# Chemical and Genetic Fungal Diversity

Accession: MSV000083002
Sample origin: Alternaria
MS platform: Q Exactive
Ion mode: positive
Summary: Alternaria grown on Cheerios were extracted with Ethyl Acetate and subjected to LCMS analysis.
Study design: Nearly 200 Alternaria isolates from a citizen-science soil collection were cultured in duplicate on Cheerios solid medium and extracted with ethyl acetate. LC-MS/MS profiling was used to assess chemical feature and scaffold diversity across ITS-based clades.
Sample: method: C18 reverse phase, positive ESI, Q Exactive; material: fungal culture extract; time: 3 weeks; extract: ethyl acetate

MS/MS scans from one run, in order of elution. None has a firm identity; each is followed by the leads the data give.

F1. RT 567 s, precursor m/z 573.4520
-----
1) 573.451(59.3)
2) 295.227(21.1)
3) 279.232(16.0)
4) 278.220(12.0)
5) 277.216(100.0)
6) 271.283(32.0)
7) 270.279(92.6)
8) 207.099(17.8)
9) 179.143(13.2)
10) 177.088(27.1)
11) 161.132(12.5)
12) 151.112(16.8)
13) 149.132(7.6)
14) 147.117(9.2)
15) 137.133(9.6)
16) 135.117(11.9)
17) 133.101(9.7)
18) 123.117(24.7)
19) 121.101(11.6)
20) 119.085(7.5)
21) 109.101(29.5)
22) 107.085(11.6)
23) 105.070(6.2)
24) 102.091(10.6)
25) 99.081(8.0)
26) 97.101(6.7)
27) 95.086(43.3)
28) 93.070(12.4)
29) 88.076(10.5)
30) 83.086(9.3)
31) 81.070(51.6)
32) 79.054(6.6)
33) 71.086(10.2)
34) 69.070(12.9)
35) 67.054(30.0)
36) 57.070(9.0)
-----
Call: Tentative composition C36H61O5+. This ion alone may not settle the call.
Peak assignments: 57.070 C4H9+ | 67.054 C5H7+ | 69.070 C5H9+ | 71.086 C5H11+ | 79.054 C6H7+ | 81.070 C6H9+ | 83.086 C6H11+ | 93.070 C7H9+ | 95.086 C7H11+ | 97.101 C7H13+ | 99.081 C6H11O+ | 105.070 C8H9+ | 107.085 C8H11+ | 109.101 C8H13+ | 119.085 C9H11+ | 121.101 C9H13+ | 123.117 C9H15+ | 133.101 C10H13+ | 135.117 C10H15+ | 137.133 C10H17+ | 147.117 C11H15+ | 149.132 C11H17+ | 151.112 C10H15O+ | 161.132 C12H17+ | 179.143 C12H19O+ | 277.216 C18H29O2+ | 279.232 C18H31O2+ | 295.227 C18H31O3+ | 573.451 C36H61O5+ (precursor)

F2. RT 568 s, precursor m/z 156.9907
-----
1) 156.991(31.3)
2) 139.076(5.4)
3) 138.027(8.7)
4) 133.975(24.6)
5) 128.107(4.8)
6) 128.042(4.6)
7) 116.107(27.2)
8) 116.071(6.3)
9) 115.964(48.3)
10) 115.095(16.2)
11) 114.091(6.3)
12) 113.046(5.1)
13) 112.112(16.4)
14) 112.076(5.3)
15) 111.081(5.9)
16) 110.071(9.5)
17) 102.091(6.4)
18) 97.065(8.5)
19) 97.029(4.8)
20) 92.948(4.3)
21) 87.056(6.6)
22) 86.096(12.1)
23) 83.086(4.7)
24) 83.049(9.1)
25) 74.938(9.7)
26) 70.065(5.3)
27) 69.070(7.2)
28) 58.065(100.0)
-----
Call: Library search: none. No confident formula.

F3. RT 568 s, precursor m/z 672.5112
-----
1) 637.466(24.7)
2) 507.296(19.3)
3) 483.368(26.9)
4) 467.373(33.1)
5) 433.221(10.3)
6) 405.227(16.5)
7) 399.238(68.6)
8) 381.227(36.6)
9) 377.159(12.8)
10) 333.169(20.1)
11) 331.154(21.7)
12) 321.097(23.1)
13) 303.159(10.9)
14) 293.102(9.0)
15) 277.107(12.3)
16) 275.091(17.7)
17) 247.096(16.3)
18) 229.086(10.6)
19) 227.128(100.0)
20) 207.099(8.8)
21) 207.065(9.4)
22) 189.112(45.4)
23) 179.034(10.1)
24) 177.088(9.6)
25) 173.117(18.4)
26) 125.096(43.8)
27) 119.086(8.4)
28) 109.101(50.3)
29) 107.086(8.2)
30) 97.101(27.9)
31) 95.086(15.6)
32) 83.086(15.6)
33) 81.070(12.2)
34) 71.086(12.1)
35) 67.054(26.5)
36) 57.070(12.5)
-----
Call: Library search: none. No confident formula. By mass alone: 173.117 C9H17O3+, 125.096 C8H13O+, 119.086 C9H11+, 109.101 C8H13+, 107.086 C8H11+, 97.101 C7H13+, 95.086 C7H11+, 83.086 C6H11+, 81.070 C6H9+, 71.086 C5H11+, 67.054 C5H7+, 57.070 C4H9+.

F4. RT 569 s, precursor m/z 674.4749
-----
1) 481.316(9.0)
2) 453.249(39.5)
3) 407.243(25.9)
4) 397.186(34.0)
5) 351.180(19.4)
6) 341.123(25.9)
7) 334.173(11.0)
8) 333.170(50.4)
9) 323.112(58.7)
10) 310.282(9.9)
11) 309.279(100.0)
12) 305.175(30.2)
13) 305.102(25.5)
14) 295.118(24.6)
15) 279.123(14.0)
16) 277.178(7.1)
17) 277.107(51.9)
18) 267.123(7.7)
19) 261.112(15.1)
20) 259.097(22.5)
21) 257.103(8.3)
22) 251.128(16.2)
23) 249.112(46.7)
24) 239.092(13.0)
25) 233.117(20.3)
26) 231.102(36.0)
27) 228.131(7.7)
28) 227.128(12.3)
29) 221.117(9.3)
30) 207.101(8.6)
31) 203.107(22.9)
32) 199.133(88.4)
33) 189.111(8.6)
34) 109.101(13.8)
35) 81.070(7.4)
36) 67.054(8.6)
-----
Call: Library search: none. Candidate ion formulas, none certain: C36H69NO8P+ (100% of fragment height). The first would be C36H68NO8P as [M+H]+. Under C36H69NO8P+: fragment formulas: 333.170 C19H25O5+, 309.279 C20H37O2+, 305.175 C18H25O4+, 279.123 C15H19O5+, 277.107 C15H17O5+, 267.123 C14H19O5+, 261.112 C15H17O4+, 259.097 C15H15O4+, 251.128 C14H19O4+, 249.112 C14H17O4+, 239.092 C12H15O5+, 233.117 C14H17O3+, 231.102 C14H15O3+, 227.128 C12H19O4+, 221.117 C13H17O3+, 203.107 C13H15O2+, 199.133 C11H19O3+, 189.111 C9H17O4+, 109.101 C8H13+, 81.070 C6H9+, 67.054 C5H7+.

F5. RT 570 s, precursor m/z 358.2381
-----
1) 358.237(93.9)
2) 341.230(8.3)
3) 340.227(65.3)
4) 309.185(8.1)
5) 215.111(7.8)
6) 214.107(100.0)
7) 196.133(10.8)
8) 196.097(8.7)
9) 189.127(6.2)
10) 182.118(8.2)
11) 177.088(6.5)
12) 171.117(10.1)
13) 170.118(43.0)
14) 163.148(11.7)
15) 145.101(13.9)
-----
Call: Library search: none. No confident formula. Precursor loses H2O to 340.227. By mass alone: 171.117 C13H15+, 170.118 C9H16NO2+, 163.148 C12H19+, 145.101 C11H13+.

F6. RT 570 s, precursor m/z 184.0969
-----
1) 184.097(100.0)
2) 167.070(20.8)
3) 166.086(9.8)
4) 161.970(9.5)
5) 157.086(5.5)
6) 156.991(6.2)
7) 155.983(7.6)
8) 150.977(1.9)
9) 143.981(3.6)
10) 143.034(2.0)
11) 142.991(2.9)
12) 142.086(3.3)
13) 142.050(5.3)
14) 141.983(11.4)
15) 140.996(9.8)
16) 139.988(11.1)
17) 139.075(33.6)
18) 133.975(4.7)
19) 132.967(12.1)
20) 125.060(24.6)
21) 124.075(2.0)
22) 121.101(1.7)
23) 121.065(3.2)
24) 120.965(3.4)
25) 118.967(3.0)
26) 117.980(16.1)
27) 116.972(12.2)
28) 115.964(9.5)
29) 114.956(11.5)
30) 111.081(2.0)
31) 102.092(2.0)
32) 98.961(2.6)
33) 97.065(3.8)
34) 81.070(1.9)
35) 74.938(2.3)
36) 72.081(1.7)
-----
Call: Ion formula C9H14NO3+; adduct and structure open.

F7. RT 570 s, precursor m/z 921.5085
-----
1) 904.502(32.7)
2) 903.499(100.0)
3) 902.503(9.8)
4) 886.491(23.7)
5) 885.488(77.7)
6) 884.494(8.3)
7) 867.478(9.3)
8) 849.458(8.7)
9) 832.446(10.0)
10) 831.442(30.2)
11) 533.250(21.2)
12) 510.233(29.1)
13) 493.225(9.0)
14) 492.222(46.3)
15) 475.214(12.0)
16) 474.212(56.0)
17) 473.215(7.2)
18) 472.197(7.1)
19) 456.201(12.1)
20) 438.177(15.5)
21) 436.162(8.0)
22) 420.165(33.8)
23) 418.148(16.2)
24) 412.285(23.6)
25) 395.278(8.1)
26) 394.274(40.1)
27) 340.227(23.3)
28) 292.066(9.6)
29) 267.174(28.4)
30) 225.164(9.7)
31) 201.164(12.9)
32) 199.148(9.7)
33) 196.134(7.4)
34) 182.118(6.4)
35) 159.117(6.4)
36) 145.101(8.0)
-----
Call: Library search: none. No confident formula. Precursor loses H2O to 903.499, 2 H2O to 885.488. By mass alone: 159.117 C12H15+, 145.101 C11H13+.

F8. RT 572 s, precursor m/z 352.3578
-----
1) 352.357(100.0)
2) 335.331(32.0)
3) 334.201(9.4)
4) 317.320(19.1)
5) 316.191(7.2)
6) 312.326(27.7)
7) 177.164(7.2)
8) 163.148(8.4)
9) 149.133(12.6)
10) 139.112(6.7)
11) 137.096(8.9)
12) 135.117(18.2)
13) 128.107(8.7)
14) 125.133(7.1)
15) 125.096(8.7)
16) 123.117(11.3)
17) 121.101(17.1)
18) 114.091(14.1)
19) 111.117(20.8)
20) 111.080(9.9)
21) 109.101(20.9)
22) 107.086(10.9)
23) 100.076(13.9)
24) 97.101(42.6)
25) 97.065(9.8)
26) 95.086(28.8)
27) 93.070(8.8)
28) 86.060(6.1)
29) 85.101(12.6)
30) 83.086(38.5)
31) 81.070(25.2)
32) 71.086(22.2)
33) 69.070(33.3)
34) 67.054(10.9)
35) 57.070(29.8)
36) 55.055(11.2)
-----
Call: C23H46NO+; most likely C23H45NO as [M+H]+. No structure assigned.
Peak assignments: 55.055 C4H7+ | 57.070 C4H9+ | 67.054 C5H7+ | 69.070 C5H9+ | 71.086 C5H11+ | 81.070 C6H9+ | 83.086 C6H11+ | 85.101 C6H13+ | 86.060 C4H8NO+ | 93.070 C7H9+ | 95.086 C7H11+ | 97.065 C6H9O+ | 97.101 C7H13+ | 100.076 C5H10NO+ | 107.086 C8H11+ | 109.101 C8H13+ | 111.080 C7H11O+ | 111.117 C8H15+ | 114.091 C6H12NO+ | 121.101 C9H13+ | 123.117 C9H15+ | 125.096 C8H13O+ | 125.133 C9H17+ | 128.107 C7H14NO+ | 135.117 C10H15+ | 137.096 C9H13O+ | 139.112 C9H15O+ | 149.133 C11H17+ | 163.148 C12H19+ | 177.164 C13H21+ | 312.326 C20H42NO+ loss of C3H4 | 317.320 C23H41+ loss of H2O + NH3 | 335.331 C23H43O+ loss of NH3 | 352.357 C23H46NO+ (precursor)

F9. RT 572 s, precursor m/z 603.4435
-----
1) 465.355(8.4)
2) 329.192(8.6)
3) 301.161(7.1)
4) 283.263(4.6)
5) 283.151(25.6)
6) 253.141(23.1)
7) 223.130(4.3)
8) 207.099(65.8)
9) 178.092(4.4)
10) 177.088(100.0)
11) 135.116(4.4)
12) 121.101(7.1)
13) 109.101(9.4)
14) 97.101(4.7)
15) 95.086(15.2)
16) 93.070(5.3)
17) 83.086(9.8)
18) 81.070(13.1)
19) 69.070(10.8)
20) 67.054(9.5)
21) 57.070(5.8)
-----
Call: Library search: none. No confident formula. By mass alone: 121.101 C9H13+, 109.101 C8H13+, 95.086 C7H11+, 93.070 C7H9+, 83.086 C6H11+, 81.070 C6H9+, 69.070 C5H9+, 67.054 C5H7+, 57.070 C4H9+.

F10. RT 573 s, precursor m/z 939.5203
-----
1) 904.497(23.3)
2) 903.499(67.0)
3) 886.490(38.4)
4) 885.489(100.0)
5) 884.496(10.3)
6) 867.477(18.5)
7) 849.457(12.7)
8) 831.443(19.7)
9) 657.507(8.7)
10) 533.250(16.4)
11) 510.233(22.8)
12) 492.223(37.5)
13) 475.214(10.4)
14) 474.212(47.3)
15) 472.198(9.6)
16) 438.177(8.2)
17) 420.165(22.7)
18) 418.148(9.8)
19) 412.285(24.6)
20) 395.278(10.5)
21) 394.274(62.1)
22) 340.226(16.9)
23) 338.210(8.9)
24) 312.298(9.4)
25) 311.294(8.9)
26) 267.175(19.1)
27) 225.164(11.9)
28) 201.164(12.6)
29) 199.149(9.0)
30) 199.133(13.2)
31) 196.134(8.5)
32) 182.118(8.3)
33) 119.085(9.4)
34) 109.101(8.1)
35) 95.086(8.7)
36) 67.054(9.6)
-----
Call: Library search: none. No confident formula. Precursor loses 2 H2O to 903.499, 3 H2O to 885.489. By mass alone: 119.085 C9H11+, 109.101 C8H13+, 95.086 C7H11+, 67.054 C5H7+.

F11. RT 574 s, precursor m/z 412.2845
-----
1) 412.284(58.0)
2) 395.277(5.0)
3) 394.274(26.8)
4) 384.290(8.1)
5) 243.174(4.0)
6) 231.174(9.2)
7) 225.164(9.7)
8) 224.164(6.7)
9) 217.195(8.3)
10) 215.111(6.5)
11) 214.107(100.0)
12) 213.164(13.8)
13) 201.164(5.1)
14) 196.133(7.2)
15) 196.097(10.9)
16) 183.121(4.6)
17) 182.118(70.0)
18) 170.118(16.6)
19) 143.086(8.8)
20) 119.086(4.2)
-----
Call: Ion formula C26H38NO3+; adduct and structure open. Class: Prenol lipids.
Peak assignments: 119.086 C9H11+ | 143.086 C11H11+ | 170.118 C9H16NO2+ | 182.118 C10H16NO2+ | 196.097 C10H14NO3+ | 196.133 C11H18NO2+ | 201.164 C15H21+ | 213.164 C16H21+ | 217.195 C16H25+ | 224.164 C13H22NO2+ | 225.164 C17H21+ | 231.174 C16H23O+ | 243.174 C17H23O+ | 384.290 C25H38NO2+ loss of CO | 394.274 C26H36NO2+ loss of H2O | 412.284 C26H38NO3+ (precursor)

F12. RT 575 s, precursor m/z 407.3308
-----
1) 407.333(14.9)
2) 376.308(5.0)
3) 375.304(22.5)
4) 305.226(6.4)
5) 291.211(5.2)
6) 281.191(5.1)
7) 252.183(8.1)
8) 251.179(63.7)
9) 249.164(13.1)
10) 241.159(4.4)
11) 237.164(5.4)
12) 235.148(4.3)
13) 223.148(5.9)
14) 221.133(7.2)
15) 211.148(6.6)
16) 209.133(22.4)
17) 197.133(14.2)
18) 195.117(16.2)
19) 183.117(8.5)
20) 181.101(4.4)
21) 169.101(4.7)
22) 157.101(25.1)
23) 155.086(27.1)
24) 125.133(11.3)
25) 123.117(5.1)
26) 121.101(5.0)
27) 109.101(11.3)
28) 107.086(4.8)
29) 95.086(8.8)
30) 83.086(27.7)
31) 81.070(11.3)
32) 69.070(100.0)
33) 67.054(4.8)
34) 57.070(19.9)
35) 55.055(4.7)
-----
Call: Tentative composition C29H43O+.
Structure candidates for C29H46O3 [M+H-2H2O]+, most likely first: COC1C=C2C(=CCC3(C)C2CCC3C(C)C=CC(C)C(C)C)C2(C)CCC(O)CC12O 0.17 | other 0.83
Peak assignments: 55.055 C4H7+ | 57.070 C4H9+ | 67.054 C5H7+ | 69.070 C5H9+ | 81.070 C6H9+ | 83.086 C6H11+ | 95.086 C7H11+ | 107.086 C8H11+ | 109.101 C8H13+ | 121.101 C9H13+ | 123.117 C9H15+ | 125.133 C9H17+ | 155.086 C12H11+ | 157.101 C12H13+ | 169.101 C13H13+ | 181.101 C14H13+ | 183.117 C14H15+ | 195.117 C15H15+ | 197.133 C15H17+ | 209.133 C16H17+ | 211.148 C16H19+ | 221.133 C17H17+ | 223.148 C17H19+ | 235.148 C18H19+ | 237.164 C18H21+ | 241.159 C17H21O+ | 249.164 C19H21+ | 251.179 C19H23+ | 281.191 C20H25O+ | 291.211 C22H27+ | 305.226 C23H29+ | 375.304 C28H39+ loss of CH4O | 407.333 C29H43O+ (precursor)

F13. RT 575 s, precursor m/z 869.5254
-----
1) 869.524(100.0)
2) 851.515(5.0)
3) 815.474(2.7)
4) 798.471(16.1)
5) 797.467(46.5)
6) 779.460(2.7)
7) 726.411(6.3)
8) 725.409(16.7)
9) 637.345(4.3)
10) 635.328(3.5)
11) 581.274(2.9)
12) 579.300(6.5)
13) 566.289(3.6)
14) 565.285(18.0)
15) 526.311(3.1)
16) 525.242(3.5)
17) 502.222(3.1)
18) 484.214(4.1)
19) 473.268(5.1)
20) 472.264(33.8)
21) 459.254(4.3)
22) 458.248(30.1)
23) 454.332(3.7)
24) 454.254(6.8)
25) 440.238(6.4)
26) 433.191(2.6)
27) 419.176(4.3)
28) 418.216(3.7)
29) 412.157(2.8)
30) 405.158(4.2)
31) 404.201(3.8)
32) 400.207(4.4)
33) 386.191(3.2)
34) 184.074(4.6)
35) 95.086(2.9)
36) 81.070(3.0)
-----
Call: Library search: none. No confident formula. Precursor loses H2O to 851.515. By mass alone: 95.086 C7H11+, 81.070 C6H9+.

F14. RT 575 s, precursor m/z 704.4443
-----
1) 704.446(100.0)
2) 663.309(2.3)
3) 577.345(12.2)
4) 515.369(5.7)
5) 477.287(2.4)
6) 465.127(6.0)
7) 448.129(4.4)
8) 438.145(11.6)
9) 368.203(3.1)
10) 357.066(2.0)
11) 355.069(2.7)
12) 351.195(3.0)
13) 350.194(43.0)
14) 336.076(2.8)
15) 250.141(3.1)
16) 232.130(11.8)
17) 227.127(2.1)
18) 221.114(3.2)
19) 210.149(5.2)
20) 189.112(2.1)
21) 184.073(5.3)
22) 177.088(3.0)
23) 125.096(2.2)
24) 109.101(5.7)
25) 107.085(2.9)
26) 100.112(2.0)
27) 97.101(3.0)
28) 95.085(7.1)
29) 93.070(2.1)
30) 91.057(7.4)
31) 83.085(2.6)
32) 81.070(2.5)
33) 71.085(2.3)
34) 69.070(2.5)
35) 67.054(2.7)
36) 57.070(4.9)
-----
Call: [M+Na]+ of C36H63N3O9; probably Enniatin A, CCC(C)C1C(=O)OC(C(C)C)C(=O)N(C)C(C(C)CC)C(=O)OC(C(C)C)C(=O)N(C)C(C(C)CC)C(=O)OC(C(C)C)C(=O)N1C or a near isomer. Class: Peptidomimetics.
Peak assignments: 57.070 C4H9+ | 67.054 C5H7+ | 69.070 C5H9+ | 71.085 C5H11+ | 81.070 C6H9+ | 83.085 C6H11+ | 93.070 C7H9+ | 95.085 C7H11+ | 97.101 C7H13+ | 100.112 C6H14N+ | 107.085 C8H11+ | 109.101 C8H13+ | 125.096 C8H13O+ | 177.088 C9H14NaO2+ | 184.073 C10H11NNaO+ | 189.112 C9H17O4+ | 210.149 C12H20NO2+ | 227.127 C12H19O4+ | 232.130 C12H19NNaO2+ | 250.141 C12H21NNaO3+ | 350.194 C17H29NNaO5+ | 368.203 C14H30N3O8+ | 477.287 C27H41O7+ | 577.345 C29H50N2NaO8+ | 704.446 C36H63N3NaO9+ (precursor)

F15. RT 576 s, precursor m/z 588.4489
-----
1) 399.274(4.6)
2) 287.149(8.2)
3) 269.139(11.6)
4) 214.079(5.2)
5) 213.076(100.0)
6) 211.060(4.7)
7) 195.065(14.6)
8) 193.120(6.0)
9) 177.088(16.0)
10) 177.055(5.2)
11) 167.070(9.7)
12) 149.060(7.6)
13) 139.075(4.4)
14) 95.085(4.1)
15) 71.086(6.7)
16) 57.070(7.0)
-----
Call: C32H62NO8+; most likely C32H58O8 as [M+NH4]+. No structure assigned. Class: Carboxylic acids and derivatives.
Structure candidates for C32H58O8 [M+NH4]+, most likely first: tris(2-ethylhexyl) 2-acetyloxypropane-1,2,3-tricarboxylate, CCCCC(CC)COC(=O)CC(CC(=O)OCC(CC)CCCC)(OC(C)=O)C(=O)OCC(CC)CCCC 0.27 | other 0.73
Peak assignments: 57.070 C4H9+ | 71.086 C5H11+ | 95.085 C7H11+ | 139.075 C8H11O2+ | 149.060 C9H9O2+ | 167.070 C9H11O3+ | 177.055 C10H9O3+ | 195.065 C10H11O4+ | 211.060 C10H11O5+ | 213.076 C10H13O5+ | 269.139 C14H21O5+ | 287.149 C14H23O6+ | 399.274 C22H39O6+

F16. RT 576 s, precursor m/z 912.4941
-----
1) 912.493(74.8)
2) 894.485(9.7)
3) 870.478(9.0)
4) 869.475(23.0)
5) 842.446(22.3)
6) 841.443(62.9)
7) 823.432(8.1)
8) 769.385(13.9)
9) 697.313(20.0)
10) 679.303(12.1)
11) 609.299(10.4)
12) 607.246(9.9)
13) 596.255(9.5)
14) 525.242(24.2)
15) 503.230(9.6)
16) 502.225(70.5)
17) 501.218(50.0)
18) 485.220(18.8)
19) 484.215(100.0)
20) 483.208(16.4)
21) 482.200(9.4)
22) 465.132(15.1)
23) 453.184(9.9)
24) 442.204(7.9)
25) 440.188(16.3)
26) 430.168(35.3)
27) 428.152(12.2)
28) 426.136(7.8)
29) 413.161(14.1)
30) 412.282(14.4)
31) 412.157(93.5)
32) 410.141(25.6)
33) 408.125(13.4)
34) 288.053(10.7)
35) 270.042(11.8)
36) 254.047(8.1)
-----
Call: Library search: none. No confident formula.
